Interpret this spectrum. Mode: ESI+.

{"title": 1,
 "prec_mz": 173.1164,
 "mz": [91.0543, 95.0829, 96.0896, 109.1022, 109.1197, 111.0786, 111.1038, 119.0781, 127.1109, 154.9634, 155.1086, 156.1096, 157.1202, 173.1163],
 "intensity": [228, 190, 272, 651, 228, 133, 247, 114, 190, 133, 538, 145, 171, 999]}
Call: Tentative composition C9H17O3+. Estimated probability 0.75. Retention 3.4 min.
Structure candidates for C9H16O3 [M+H]+, most likely first: 14% 3-ethyl-5-(hydroxymethyl)-3-methyloxan-2-one, CCC1(C)CC(CO)COC1=O | 86% none of these
Fragment ions: 91.0543 C7H7+ loss of C2H10O3 | 109.1022 C8H13+ loss of CH2O2 + H2O | 111.0786 C7H11O+ loss of C2H6O2 | 127.1109 C8H15O+ loss of CH2O2 | 155.1086 C9H15O2+ loss of H2O | 173.1163 C9H17O3+ (precursor)

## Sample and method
Mass spectrometer: maXis
Run type: blank
Method: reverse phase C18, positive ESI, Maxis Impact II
Title: Lululemon clothes study
Keywords: clothes, beauty
